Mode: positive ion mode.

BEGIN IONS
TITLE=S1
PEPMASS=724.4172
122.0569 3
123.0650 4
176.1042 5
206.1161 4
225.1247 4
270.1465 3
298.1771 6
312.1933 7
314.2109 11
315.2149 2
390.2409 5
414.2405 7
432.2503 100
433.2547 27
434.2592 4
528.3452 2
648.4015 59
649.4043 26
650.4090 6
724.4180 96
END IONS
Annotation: Tentative formulas, best first: C45H58NO7+ 0.10. Retention 703 s.

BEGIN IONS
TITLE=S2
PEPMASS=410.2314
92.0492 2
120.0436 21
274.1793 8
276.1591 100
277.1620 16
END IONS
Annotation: Tentative formulas, best first: C22H36NO4S+ 0.29. Retention 704 s.

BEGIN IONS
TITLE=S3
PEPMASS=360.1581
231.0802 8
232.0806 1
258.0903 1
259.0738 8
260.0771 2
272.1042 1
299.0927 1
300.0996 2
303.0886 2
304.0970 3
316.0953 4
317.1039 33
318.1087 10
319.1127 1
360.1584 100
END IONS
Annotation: Tentative formulas, best first: C23H22NO3+ 0.63. Under C23H22NO3+: peaks explained: 316.0953 C20H14NO3+, 304.0970 C19H14NO3+, 300.0996 C20H14NO2+, 259.0738 C18H11O2+, 231.0802 C17H11O+. Retention 705 s.

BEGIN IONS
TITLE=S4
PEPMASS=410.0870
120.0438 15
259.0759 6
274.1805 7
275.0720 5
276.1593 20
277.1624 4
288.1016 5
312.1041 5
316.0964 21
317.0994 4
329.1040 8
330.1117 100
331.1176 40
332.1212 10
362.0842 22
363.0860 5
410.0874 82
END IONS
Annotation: Tentative formulas, best first: C18H20NO8S+ 0.56. Under C18H20NO8S+: main product ions: 362.0842 C17H16NO8+, 312.1041 C14H18NO7+, 275.0720 C15H15O3S+, 259.0759 C15H15O2S+. Losses from the precursor: CH4S to 362.0842. Retention 709 s.

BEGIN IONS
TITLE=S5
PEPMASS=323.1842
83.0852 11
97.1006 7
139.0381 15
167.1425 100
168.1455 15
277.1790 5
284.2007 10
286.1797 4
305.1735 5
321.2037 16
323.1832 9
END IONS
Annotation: Likely formula C18H26O5 ([M+H]+, ion C18H27O5+). Estimated probability 0.82. Retention 709 s.
Annotated peaks: 83.0852 = C6H11+; 97.1006 = C7H13+; 139.0381 = C7H7O3+; 167.1425 = C11H19O+; 277.1790 = C17H25O3+ (CH2O2 lost); 305.1735 = C18H25O4+ (H2O lost); 323.1832 = precursor

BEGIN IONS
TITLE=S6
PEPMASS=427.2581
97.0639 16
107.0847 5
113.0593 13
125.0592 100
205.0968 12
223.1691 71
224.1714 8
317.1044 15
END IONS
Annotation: Tentative formulas, best first: C25H35N2O4+ 0.16. Small ions: 107.0847 C8H11+. Retention 715 s.

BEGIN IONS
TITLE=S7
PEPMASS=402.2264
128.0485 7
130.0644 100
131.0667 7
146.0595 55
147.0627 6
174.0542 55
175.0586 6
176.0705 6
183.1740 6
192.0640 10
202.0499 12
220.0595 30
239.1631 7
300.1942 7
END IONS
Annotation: Tentative formulas, best first: C23H32NO5+ 0.57. Under C23H32NO5+: main product ions: 300.1942 C19H26NO2+, 239.1631 C14H23O3+, 220.0595 C11H10NO4+, 202.0499 C11H8NO3+, 192.0640 C10H10NO3+, 183.1740 C12H23O+, 176.0705 C10H10NO2+, 174.0542 C10H8NO2+, 146.0595 C9H8NO+, 130.0644 C9H8N+, 128.0485 C9H6N+. Retention 723 s.

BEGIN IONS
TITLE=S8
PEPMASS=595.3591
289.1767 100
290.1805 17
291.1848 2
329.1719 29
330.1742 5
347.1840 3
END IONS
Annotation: Likely formula C34H52O7 ([M+Na]+, ion C34H52NaO7+). Estimated probability 0.83. Retention 726 s.
Possible structures for C34H52O7 [M+Na]+ (probability): CCCC(O)CCCCCCCc1cc(O)cc(O)c1C(=O)OC(CCC)CCCCCCc1cc(O)cc(O)c1 (in silico): 0.12; other: 0.88

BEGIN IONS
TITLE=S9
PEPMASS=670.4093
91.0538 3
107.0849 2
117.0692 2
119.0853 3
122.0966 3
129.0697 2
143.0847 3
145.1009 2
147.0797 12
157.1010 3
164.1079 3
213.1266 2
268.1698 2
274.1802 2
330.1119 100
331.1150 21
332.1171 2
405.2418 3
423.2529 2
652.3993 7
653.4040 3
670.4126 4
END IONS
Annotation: Tentative formulas, best first: C42H56NO6+ 0.22. Retention 726 s.

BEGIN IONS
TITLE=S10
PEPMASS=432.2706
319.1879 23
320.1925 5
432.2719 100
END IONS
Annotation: Best ion formula, uncertain: C23H39NNaO5+. Another ion of the same compound would help confirm this. Estimated probability 0.81. Retention 730 s.

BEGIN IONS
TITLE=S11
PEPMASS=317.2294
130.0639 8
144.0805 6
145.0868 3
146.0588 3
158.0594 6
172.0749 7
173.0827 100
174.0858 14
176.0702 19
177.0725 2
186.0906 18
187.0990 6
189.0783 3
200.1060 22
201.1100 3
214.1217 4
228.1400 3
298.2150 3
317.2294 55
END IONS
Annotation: Likely formula C20H29NO2 ([M+H]+, ion C20H30NO2+). Class: Quinolines and derivatives. The selected precursor is its M+1 isotope peak. Estimated probability 0.88. Retention 740 s.

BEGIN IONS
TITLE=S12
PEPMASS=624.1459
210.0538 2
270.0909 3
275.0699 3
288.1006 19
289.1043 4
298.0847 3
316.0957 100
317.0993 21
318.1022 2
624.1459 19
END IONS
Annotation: Tentative formulas, best first: C34H26NO11+ 0.18. Retention 743 s.

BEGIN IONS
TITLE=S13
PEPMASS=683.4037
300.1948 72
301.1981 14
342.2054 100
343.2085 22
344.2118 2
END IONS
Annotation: Best ion formula, uncertain: C42H55N2O6+. Another ion of the same compound would help confirm this. Estimated probability 0.72. Retention 748 s.
Annotated peaks: 300.1948 = C19H26NO2+; 342.2054 = C21H28NO3+

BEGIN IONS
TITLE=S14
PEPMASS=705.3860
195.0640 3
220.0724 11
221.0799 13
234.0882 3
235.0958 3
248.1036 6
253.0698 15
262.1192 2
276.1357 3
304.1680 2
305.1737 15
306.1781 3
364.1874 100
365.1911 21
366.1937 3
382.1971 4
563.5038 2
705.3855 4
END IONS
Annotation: Likely formula C21H27NO3 ([2M+Na]+, ion C42H54N2NaO6+). Class: Quinolines and derivatives. Another ion of the same compound would help confirm this. Estimated probability 0.82. Retention 748 s.
Annotated peaks: 220.0724 = C13H11NNaO+; 221.0799 = C12H13O4+; 253.0698 = C12H13O6+; 305.1737 = C18H25O4+; 705.3855 = precursor

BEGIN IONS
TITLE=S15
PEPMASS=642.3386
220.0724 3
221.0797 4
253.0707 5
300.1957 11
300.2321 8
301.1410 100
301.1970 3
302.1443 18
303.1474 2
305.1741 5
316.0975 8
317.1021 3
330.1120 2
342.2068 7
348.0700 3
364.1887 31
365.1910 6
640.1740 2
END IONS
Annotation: Tentative formulas, best first: C32H53NO10P+ 0.23. Retention 751 s.

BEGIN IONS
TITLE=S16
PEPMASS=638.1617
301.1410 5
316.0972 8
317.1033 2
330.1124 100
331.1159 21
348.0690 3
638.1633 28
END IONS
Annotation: Tentative formulas, best first: C35H28NO11+ 0.15. Retention 754 s.

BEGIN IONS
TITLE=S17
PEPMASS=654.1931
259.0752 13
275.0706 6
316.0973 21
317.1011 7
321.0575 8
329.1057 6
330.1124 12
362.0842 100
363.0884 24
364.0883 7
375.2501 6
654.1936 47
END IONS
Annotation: Tentative formulas, best first: C36H32NO11+ 0.28. Retention 778 s.

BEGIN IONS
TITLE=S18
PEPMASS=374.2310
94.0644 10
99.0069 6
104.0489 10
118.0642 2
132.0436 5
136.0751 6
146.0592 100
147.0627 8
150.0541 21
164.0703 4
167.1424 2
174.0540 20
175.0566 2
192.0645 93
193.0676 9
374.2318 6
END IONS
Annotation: Best ion formula, uncertain: C22H32NO4+. Another ion of the same compound would help confirm this. Estimated probability 0.74. Retention 785 s.
Annotated peaks: 94.0644 = C6H8N+; 99.0069 = C4H3O3+; 104.0489 = C7H6N+; 132.0436 = C8H6NO+; 136.0751 = C8H10NO+; 146.0592 = C9H8NO+; 150.0541 = C8H8NO2+; 174.0540 = C10H8NO2+; 192.0645 = C10H10NO3+; 374.2318 = precursor

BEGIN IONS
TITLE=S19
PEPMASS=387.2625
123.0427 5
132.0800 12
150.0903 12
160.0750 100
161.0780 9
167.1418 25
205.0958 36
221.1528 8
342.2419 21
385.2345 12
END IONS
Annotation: Likely formula C23H34N2O3 ([M+H]+, ion C23H35N2O3+). Estimated probability 0.74. Retention 792 s.
Annotated peaks: 123.0427 = C7H7O2+; 132.0800 = C9H10N+; 150.0903 = C9H12NO+; 160.0750 = C10H10NO+; 167.1418 = C11H19O+; 205.0958 = C11H13N2O2+; 221.1528 = C14H21O2+; 342.2419 = C22H32NO2+ (CH3NO lost)

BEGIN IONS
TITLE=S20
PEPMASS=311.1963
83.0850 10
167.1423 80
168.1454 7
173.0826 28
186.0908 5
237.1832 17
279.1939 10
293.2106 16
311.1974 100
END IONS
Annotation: Likely formula C19H28O2 ([M+Na]+, ion C19H28NaO2+). Another ion of the same compound would help confirm this. Estimated probability 0.89. Retention 815 s.
Annotated peaks: 83.0850 = C6H11+; 167.1423 = C11H19O+; 237.1832 = C15H25O2+ (C4H3Na lost); 311.1974 = precursor

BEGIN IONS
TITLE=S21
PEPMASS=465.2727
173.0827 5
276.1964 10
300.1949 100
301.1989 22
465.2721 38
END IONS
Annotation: Best ion formula, uncertain: C28H37N2O4+. Estimated probability 0.81. Retention 822 s.
Annotated peaks: 300.1949 = C19H26NO2+; 465.2721 = precursor
Possible structures for C28H36N2O4 [M+H]+ (probability): CCN1C2=C(C(=O)CC(C)(C)C2)C(c2cccc(OCC(=O)NC)c2)C2=C1CC(C)(C)CC2=O: 0.07; CC(=O)Oc1ccc(N(C)C(=O)c2cc3c(n(CC4CCCCC4)c2=O)CCCCCC3)cc1: 0.04; other: 0.89

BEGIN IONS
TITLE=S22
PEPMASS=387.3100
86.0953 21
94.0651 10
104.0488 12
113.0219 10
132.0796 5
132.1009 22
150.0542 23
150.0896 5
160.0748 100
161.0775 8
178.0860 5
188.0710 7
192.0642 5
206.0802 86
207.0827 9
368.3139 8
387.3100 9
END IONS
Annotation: Small ions: 104.0488 C7H6N+, 94.0651 C6H8N+, 86.0953 C5H12N+. Commonly read as 86.0953 (leucine or isoleucine immonium), though other structures fit. Retention 830 s.

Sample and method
Organism: Burkholderia
Mass spectrometer: impact
Sample: extract: ethyl acetate; medium: LB; time: 48 h; strain: Burkholderia thailandensis E264
Title: Burkholderia trimethoprim LB
Tags: Burkholderia, Trimethoprim
Repository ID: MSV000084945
